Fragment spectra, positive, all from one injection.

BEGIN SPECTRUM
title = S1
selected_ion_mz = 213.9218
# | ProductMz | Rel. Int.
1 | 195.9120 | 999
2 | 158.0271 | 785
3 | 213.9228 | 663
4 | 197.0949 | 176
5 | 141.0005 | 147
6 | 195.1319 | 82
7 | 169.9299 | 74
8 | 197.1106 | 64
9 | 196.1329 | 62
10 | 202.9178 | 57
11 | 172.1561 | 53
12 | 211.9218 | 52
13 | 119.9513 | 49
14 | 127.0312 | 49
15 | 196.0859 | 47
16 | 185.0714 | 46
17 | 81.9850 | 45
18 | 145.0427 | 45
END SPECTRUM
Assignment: Likely formula C5H2Cl3NO2 ([M+H]+, ion C5H3Cl3NO2+). tR 30.5 min.

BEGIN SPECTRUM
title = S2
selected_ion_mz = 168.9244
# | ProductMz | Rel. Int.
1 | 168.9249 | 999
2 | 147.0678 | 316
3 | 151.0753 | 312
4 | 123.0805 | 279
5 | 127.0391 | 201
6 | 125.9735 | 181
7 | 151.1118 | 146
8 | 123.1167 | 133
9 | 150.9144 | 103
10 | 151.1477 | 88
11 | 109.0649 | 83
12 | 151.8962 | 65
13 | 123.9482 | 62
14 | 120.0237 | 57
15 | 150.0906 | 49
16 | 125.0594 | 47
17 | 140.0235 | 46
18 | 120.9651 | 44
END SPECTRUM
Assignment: Mass differences fit H2O to 150.9144. tR 31.9 min.

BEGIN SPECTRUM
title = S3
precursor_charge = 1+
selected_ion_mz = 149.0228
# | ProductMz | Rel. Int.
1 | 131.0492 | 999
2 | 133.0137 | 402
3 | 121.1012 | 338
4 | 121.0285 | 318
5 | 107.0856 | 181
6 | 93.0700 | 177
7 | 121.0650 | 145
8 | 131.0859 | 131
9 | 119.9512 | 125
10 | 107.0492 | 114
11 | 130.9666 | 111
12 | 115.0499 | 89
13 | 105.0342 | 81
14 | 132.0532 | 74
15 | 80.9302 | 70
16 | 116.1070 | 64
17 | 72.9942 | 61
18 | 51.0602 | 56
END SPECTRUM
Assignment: Tentative composition C8H5O3+. The call may need more than this one scan. Much of the strong signal is not assigned to this ion. tR 30.7 min.

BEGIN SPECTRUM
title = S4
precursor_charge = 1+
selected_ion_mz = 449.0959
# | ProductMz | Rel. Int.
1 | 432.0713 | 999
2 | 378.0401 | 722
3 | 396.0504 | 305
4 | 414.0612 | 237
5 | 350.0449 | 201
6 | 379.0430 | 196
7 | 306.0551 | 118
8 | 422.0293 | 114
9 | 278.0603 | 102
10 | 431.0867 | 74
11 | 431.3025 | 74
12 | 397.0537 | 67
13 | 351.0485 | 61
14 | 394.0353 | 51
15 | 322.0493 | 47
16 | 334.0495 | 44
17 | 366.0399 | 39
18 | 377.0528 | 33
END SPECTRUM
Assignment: Mass differences fit NH3 to 432.0713, H2O + NH3 to 414.0612. Formula candidates: C15H21N4O10S+, score 0.49; C23H17N2O8+, score 0.34. tR 32.2 min.

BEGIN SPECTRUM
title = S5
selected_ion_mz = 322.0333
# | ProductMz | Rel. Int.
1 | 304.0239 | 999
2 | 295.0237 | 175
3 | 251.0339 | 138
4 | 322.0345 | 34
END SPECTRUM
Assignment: Mass differences fit H2O to 304.0239, HCN to 295.0237. Formula candidates: C9H12N3O8S+, score 0.65. If right, neutral C9H11N3O8S, [M+H]+. If C9H12N3O8S+: main product ions: 304.0239 C9H10N3O7S+, 295.0237 C8H11N2O8S+, 251.0339 C7H11N2O6S+. tR 30.5 min.

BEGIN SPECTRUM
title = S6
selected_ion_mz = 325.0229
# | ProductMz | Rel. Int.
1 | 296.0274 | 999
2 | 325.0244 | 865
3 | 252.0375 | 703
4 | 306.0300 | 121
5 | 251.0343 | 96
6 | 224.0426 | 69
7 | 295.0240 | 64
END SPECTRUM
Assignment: Reads as metal adduct ion. Estimated probability 0.61. tR 31.2 min.

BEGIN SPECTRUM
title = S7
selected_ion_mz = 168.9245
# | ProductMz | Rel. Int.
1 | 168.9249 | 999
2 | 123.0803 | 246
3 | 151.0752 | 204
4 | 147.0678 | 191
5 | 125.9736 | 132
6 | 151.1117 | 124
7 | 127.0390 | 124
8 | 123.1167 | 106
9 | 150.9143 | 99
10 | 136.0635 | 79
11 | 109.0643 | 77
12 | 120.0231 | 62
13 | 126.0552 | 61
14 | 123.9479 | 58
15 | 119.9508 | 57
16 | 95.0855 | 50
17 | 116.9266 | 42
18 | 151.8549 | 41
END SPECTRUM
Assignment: Mass differences fit H2O to 150.9143. tR 30.8 min.

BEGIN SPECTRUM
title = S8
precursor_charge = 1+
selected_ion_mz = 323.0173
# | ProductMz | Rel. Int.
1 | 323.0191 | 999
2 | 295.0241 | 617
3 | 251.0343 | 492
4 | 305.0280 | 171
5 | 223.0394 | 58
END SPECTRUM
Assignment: Mass differences fit CO to 295.0241. Formula candidates: C9H11N2O9S+, score 0.29; C11H8N4O6P+, score 0.10. tR 31.5 min.

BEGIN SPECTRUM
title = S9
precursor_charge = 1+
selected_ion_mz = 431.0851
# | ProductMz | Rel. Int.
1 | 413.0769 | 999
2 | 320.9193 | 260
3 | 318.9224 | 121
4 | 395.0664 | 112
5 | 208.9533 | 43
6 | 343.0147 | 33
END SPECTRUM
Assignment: Mass differences fit H2O to 413.0769, 2 H2O to 395.0664. tR 32.4 min.

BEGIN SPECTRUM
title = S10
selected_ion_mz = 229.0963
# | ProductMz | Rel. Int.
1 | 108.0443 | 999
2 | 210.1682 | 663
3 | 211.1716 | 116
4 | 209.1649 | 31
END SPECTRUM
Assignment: Tentative composition C13H13N2O2+. Estimated probability 0.65. tR 29.6 min.
Fragment ions: 108.0443 = C6H6NO+ (loss of C7H7NO)

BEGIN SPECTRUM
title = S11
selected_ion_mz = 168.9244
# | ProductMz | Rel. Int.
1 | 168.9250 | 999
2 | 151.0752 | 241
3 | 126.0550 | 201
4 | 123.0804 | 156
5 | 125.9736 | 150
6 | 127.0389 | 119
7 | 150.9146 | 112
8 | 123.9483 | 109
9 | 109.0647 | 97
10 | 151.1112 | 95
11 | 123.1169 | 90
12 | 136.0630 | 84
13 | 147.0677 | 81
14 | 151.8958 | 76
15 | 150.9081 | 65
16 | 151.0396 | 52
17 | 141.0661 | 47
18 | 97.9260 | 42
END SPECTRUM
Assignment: Mass differences fit H2O to 150.9146. tR 29.7 min.

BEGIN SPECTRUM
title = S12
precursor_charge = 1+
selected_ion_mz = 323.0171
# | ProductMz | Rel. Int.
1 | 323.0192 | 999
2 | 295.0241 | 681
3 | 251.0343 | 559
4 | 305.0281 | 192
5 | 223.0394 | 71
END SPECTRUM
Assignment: Mass differences fit CO to 295.0241. Formula candidates: C9H11N2O9S+, score 0.30; C11H8N4O6P+, score 0.10. tR 30.5 min.

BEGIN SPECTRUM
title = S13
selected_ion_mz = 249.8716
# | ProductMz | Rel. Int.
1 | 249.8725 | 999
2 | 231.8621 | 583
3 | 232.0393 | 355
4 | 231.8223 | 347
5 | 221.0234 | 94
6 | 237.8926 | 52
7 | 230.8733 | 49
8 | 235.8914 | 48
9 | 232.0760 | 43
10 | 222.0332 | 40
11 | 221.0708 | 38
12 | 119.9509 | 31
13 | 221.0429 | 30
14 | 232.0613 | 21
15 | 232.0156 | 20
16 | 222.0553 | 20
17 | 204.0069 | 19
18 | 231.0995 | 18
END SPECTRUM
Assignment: Reads as inorganic or metal-containing ion. Estimated probability 0.80. tR 30.2 min.

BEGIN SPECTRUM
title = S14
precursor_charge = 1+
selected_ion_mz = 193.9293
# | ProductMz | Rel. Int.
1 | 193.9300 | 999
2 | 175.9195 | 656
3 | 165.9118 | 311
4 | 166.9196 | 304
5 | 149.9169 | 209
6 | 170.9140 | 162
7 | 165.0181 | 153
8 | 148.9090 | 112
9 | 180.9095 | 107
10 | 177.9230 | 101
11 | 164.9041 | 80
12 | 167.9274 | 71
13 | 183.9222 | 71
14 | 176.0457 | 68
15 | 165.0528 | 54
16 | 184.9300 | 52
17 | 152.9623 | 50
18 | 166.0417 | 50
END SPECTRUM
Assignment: Reads as inorganic or metal-containing ion. Estimated probability 0.80. tR 31.6 min.

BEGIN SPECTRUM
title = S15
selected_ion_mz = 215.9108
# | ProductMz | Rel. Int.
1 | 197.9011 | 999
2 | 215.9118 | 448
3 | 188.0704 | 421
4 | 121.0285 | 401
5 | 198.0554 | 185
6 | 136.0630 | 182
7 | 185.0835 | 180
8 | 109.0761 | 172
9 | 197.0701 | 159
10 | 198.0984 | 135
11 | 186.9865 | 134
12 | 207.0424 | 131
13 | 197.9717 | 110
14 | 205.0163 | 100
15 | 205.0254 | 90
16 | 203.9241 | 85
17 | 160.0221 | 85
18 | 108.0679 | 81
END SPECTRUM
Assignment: Mass differences fit H2O to 197.9011. tR 32.5 min.

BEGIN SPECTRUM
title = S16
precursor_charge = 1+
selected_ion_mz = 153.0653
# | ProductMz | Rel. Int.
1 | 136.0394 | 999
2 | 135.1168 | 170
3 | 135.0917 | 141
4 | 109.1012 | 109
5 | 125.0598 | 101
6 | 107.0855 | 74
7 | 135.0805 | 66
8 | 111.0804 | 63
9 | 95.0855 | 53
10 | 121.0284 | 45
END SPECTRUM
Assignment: [M+H]+ of C7H8N2O2; best candidate, uncertain: N1-Methyl-4-pyridone-3-carboxamide, Cn1ccc(=O)c(C(N)=O)c1. Estimated probability 0.67. tR 30.9 min.
Structure candidates for C7H8N2O2 [M+H]+, most likely first: 67% N1-Methyl-4-pyridone-3-carboxamide, Cn1ccc(=O)c(C(N)=O)c1; 33% not listed
Fragment ions: 136.0394 = C7H6NO2+ (loss of NH3)

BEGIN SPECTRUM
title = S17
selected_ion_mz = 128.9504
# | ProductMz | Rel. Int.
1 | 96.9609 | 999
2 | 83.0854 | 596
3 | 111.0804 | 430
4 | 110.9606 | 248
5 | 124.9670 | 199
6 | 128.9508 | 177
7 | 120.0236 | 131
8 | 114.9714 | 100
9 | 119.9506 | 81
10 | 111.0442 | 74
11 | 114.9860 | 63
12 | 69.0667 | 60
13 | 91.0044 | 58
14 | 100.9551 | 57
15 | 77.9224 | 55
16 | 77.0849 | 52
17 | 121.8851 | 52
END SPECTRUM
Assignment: Likely formula C2H2Cl2O2 ([M+H]+, ion C2H3Cl2O2+). Much of the strong signal is not assigned to this ion. tR 32.4 min.

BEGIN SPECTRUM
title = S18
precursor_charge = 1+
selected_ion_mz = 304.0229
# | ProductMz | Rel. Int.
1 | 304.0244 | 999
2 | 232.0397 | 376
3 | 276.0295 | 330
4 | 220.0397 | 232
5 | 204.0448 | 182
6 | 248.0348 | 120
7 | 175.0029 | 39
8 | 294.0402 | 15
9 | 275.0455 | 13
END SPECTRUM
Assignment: Reads as metal adduct ion. Estimated probability 0.57. tR 31.2 min.

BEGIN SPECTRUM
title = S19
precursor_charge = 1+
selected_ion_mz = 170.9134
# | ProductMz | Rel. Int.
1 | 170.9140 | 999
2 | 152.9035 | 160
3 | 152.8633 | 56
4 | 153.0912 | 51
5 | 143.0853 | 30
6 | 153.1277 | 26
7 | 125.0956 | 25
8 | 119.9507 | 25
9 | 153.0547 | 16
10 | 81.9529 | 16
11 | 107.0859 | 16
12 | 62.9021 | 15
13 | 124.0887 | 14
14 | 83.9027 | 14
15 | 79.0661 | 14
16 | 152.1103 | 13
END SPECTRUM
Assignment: Reads as inorganic or metal-containing ion. Estimated probability 0.80. tR 31.6 min.

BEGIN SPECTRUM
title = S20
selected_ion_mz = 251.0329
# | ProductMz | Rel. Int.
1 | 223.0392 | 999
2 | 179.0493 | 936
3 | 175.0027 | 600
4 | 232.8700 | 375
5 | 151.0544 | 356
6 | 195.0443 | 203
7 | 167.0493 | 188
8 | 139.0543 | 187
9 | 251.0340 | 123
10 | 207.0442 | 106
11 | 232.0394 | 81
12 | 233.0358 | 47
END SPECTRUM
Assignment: Likely formula C15H6O4 ([M+H]+, ion C15H7O4+). Estimated probability 0.84. tR 30.4 min.
Fragment ions: 251.0340 = C15H7O4+ (precursor); 195.0443 = C13H7O2+ (loss of C2O2); 179.0493 = C13H7O+ (loss of C2O3); 167.0493 = C12H7O+ (loss of C3O3); 151.0544 = C12H7+ (loss of C3O4)

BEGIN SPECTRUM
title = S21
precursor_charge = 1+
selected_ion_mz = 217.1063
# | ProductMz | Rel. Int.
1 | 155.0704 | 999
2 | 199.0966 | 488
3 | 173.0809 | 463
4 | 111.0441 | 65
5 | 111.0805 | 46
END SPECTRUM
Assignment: Tentative composition C10H17O5+. The call may need more than this one scan. Estimated probability 0.75. tR 29.7 min.
Structure candidates, most likely first: 10% bis(2-hydroxyethyl) hexanedioate, O=C(CCCCC(=O)OCCO)OCCO as [M+H-H2O]+; 10% Lactone G (AA-DEG), O=C1CCCCC(=O)OCCOCCO1 as [M+H]+; 7% 6-[2-(2-hydroxyethoxy)ethoxy]-6-oxohexanoic acid, O=C(O)CCCCC(=O)OCCOCCO as [M+H-H2O]+; 73% not listed
Fragment ions: 199.0966 = C10H15O4+ (loss of H2O); 173.0809 = C8H13O4+ (loss of C2H4O); 155.0704 = C8H11O3+ (loss of C2H6O2); 111.0805 = C7H11O+ (loss of C3H6O4); 111.0441 = C6H7O2+ (loss of C4H10O3)

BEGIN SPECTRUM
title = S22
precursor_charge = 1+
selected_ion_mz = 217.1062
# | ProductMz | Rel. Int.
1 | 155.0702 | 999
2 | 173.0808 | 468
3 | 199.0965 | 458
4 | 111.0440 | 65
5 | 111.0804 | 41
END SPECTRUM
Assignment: Tentative composition C10H17O5+. The call may need more than this one scan. Estimated probability 0.76. tR 31.9 min.
Structure candidates, most likely first: 10% bis(2-hydroxyethyl) hexanedioate, O=C(CCCCC(=O)OCCO)OCCO as [M+H-H2O]+; 10% Lactone G (AA-DEG), O=C1CCCCC(=O)OCCOCCO1 as [M+H]+; 7% 6-[2-(2-hydroxyethoxy)ethoxy]-6-oxohexanoic acid, O=C(O)CCCCC(=O)OCCOCCO as [M+H-H2O]+; 73% not listed
Fragment ions: 199.0965 = C10H15O4+ (loss of H2O); 173.0808 = C8H13O4+ (loss of C2H4O); 155.0702 = C8H11O3+ (loss of C2H6O2); 111.0804 = C7H11O+ (loss of C3H6O4); 111.0440 = C6H7O2+ (loss of C4H10O3)

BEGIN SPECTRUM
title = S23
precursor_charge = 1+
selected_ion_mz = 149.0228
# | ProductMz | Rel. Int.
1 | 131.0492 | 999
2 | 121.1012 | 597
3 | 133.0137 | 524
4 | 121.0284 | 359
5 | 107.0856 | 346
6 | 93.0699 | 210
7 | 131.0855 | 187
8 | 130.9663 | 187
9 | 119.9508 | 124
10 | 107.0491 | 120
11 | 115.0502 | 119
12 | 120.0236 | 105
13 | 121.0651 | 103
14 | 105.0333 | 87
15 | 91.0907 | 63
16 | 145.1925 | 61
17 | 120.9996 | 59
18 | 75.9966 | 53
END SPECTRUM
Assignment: Tentative composition C8H5O3+. The call may need more than this one scan. Much of the strong signal is not assigned to this ion. tR 31.7 min.

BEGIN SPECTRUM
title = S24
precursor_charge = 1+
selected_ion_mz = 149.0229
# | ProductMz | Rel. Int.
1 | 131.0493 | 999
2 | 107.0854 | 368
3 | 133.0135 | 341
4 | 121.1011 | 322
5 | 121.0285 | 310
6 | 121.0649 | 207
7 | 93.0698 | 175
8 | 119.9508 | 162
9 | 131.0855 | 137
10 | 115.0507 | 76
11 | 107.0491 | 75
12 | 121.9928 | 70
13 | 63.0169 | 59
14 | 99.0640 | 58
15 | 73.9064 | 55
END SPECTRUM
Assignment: Tentative composition C8H5O3+. The call may need more than this one scan. Much of the strong signal is not assigned to this ion. tR 29.6 min.

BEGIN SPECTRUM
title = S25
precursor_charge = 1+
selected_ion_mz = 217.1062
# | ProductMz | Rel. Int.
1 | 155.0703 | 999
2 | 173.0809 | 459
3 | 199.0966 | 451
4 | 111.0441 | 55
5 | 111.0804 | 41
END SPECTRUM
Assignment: Tentative composition C10H17O5+. The call may need more than this one scan. Estimated probability 0.75. tR 30.8 min.
Structure candidates, most likely first: 10% bis(2-hydroxyethyl) hexanedioate, O=C(CCCCC(=O)OCCO)OCCO as [M+H-H2O]+; 10% Lactone G (AA-DEG), O=C1CCCCC(=O)OCCOCCO1 as [M+H]+; 7% 6-[2-(2-hydroxyethoxy)ethoxy]-6-oxohexanoic acid, O=C(O)CCCCC(=O)OCCOCCO as [M+H-H2O]+; 73% not listed
Fragment ions: 199.0966 = C10H15O4+ (loss of H2O); 173.0809 = C8H13O4+ (loss of C2H4O); 155.0703 = C8H11O3+ (loss of C2H6O2); 111.0804 = C7H11O+ (loss of C3H6O4); 111.0441 = C6H7O2+ (loss of C4H10O3)

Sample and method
Source given for the study: environmental samples
Mass spectrometer: LTQ Orbitrap Velos Pro
Treatment: DBNPA biocide
Time: day 21
Microcosm type: biotic
Material: stream water
Setting: Laurel stream
Health: hydraulic fracturing impacted
Dataset: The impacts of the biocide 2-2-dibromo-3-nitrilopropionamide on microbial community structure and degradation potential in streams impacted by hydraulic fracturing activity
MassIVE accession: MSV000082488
